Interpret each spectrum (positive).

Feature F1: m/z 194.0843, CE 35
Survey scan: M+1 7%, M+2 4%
strong (>30%): 72.0815 [C4H10N+] 123.0113 [C3H7O3S+] 194.0846 [C7H16NO3S+ precursor]
medium (5-30%): 71.0736 147.0802 148.1123
weak (<5%): 59.0499 84.1056 91.0548 138.0407 141.0215
Assignment: Tentative composition C7H16NO3S+. (p = 0.77). tR 24.9 min.

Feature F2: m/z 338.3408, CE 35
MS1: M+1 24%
strong (>30%): 69.0706 [C5H9+] 71.0862 [C5H11+] 81.0705 [C6H9+] 83.0861 [C6H11+] 95.0861 [C7H11+] 97.1017 [C7H13+] 100.0761 [C5H10NO+] 109.1016 [C8H13+] 111.1172 [C8H15+] 121.1014 [C9H13+] 135.1169 [C10H15+]
medium (5-30%): 57.0707 [C4H9+] 67.0550 [C5H7+] 72.0814 [C4H10N+] 79.0550 [C6H7+] 85.1018 [C6H13+] 86.0606 [C4H8NO+] 93.0704 [C7H9+] 97.0654 [C6H9O+] 107.0860 [C8H11+] 111.0808 [C7H11O+] 114.0916 [C6H12NO+] 123.1170 [C9H15+] 125.0963 [C8H13O+] 125.1324 [C9H17+] 128.1070 [C7H14NO+] 139.1117 [C9H15O+] 142.1226 [C8H16NO+] 149.1325 [C11H17+] 153.1275 [C10H17O+] 156.1389 [C9H18NO+] 163.1481 [C12H19+] 177.1635 [C13H21+] 303.3044 [C22H39+] 321.3168 [C22H41O+] 338.3421 [C22H44NO+ precursor]
Assignment: C22H44NO+; most likely C22H43NO as [M+H]+. No structure assigned. Class: Fatty Acyls. (p = 0.95). tR 24.2 min.

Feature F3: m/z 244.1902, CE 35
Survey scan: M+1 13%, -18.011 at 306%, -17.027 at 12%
strong (>30%): 69.0709 [C5H9+] 70.9769 81.0707 [C6H9+] 83.0862 [C6H11+] 93.0707 [C7H9+] 95.0862 [C7H11+] 97.1020 [C7H13+] 111.0802 [C7H11O+] 121.1016 [C9H13+] 163.1482 [C12H19+] 181.1593 [C12H21O+]
Assignment: Tentative composition C13H26NO3+. This spectrum alone may not be enough to confirm it. (p = 0.78). tR 25.6 min.

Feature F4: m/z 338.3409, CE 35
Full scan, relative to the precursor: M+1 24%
strong (>30%): 69.0706 [C5H9+] 71.0862 [C5H11+] 81.0704 [C6H9+] 83.0861 [C6H11+] 95.0860 [C7H11+] 97.1016 [C7H13+] 100.0761 [C5H10NO+] 109.1015 [C8H13+] 111.1171 [C8H15+] 114.0916 [C6H12NO+] 121.1014 [C9H13+] 135.1168 [C10H15+]
medium (5-30%): 57.0706 [C4H9+] 67.0549 [C5H7+] 72.0452 [C3H6NO+] 72.0814 [C4H10N+] 79.0548 [C6H7+] 85.1018 [C6H13+] 86.0605 [C4H8NO+] 93.0704 [C7H9+] 97.0652 [C6H9O+] 107.0860 [C8H11+] 111.0808 [C7H11O+] 123.1169 [C9H15+] 125.0962 [C8H13O+] 125.1327 [C9H17+] 128.1069 [C7H14NO+] 139.1118 [C9H15O+] 142.1228 [C8H16NO+] 149.1325 [C11H17+] 153.1275 [C10H17O+] 163.1479 [C12H19+] 177.1641 [C13H21+] 303.3052 [C22H39+] 321.3155 [C22H41O+] 338.3410 [C22H44NO+ precursor]
Assignment: C22H44NO+; most likely C22H43NO as [M+H]+. No structure assigned. Class: Fatty Acyls. (p = 0.95). tR 25.4 min.

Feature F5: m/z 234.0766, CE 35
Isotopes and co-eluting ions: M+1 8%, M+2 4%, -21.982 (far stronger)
strong (>30%): 144.9931 [C3H6NaO3S+]
medium (5-30%): 112.0741 [C4H11NNaO+] 234.0760 [C7H17NNaO4S+ precursor]
weak (<5%): 218.0268
Assignment: Tentative composition C7H17NNaO4S+. (p = 0.55). tR 25.0 min.

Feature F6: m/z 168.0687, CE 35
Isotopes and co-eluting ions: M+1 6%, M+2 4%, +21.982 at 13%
strong (>30%): 168.0688 [C5H14NO3S+ precursor]
medium (5-30%): 123.0113 [C3H7O3S+]
weak (<5%): 85.8804 119.8682 141.0219
Assignment: Tentative composition C5H14NO3S+. Possibly formed in the source. (p = 0.84). tR 25.3 min.

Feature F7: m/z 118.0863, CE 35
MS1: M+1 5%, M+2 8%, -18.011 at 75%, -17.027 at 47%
strong (>30%): 118.0864 [C5H12NO2+ precursor]
medium (5-30%): 58.0660 [C3H8N+]
weak (<5%): 66.0913
Assignment: The ion is C5H12NO2+. This scan alone may not settle the call. (p = 0.96). tR 25.7 min.

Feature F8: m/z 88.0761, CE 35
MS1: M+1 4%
strong (>30%): 88.0762 [C4H10NO+ precursor]
medium (5-30%): 70.0658 [C4H8N+]
weak (<5%): 56.0111 70.0622
Assignment: Tentative composition C4H10NO+. (p = 0.55). tR 25.6 min.
Chance of each structure for C4H9NO [M+H]+: 2-(1-Aziridinyl)ethanol, OCCN1CC1 0.31; none of these 0.69

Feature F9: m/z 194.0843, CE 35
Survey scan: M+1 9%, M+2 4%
strong (>30%): 72.0815 [C4H10N+] 123.0112 [C3H7O3S+] 194.0847 [C7H16NO3S+ precursor]
medium (5-30%): 71.0738 147.0804 148.1120
weak (<5%): 52.9008 59.0499 65.0845 70.0657 79.0934 84.0564 91.0544
Assignment: Tentative composition C7H16NO3S+. (p = 0.77). tR 25.7 min.

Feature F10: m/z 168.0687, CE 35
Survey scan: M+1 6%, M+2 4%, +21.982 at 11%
strong (>30%): 168.0690 [C5H14NO3S+ precursor]
medium (5-30%): 123.0113 [C3H7O3S+]
weak (<5%): 55.9743 90.8626
Assignment: Tentative composition C5H14NO3S+. Class: Organic sulfonic acids and derivatives. Possibly formed in the source. (p = 0.84). tR 25.7 min.

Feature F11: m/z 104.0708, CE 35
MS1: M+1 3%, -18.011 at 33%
strong (>30%): 58.0659 [C3H8N+] 60.0817 [C3H10N+] 62.9300 86.0609 [C4H8NO+] 104.0711 [C4H10NO2+ precursor]
medium (5-30%): 61.0405 64.9246
Assignment: C4H10NO2+; most likely C4H9NO2 as [M+H]+. No structure assigned. (p = 0.83). tR 24.8 min.
Chance of each structure for C4H9NO2 [M+H]+: N-Ethylglycine, CCNCC(=O)O 0.11; 2-aminobutyric acid, CCC(N)C(=O)O 0.11; Dimethylglycine, CN(C)CC(=O)O 0.06; Methyl L-alaninate, COC(=O)C(C)N 0.04; none of these 0.68

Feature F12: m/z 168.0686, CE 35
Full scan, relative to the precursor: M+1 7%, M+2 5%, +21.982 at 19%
strong (>30%): 168.0689 [C5H14NO3S+ precursor]
medium (5-30%): 123.0113 [C3H7O3S+]
weak (<5%): 53.8440 65.3485
Assignment: The ion is C5H14NO3S+. This scan alone may not settle the call. (p = 0.97). tR 24.2 min.

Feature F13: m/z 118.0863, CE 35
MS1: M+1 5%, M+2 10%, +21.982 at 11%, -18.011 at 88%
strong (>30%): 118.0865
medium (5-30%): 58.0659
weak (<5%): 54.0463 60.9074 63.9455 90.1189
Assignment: Tentative composition C5H12NO2+. tR 24.5 min.

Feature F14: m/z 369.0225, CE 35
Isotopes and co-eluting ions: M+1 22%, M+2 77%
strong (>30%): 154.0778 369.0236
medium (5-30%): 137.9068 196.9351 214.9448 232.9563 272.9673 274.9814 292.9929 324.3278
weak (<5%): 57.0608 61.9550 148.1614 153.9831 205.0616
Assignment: Reads as inorganic or metal-containing ion. (p = 0.80). tR 24.2 min.

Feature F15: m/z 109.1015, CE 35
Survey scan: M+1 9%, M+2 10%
strong (>30%): 67.0550 [C5H7+] 81.0708 [C6H9+] 109.1016 [C8H13+ precursor]
medium (5-30%): 69.0714 [C5H9+]
Assignment: Tentative composition C8H13+. (p = 0.90). tR 25.1 min.

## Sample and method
Species: Homo sapiens
Acquired on: Thermo Q Exactive Orbitrap
Study design: Primary NK cells from human blood and mouse spleen were profiled by metabolomics either freshly isolated or after 3 days of IL-2/IL-15 culture. The design compares naive and cytokine-activated NK cells.
Sample metadata: time: day 3; treatment: IL-2 and IL-15 stimulation; material: primary NK cells from blood
Project: Primary human and mouse NK cell metabolomics
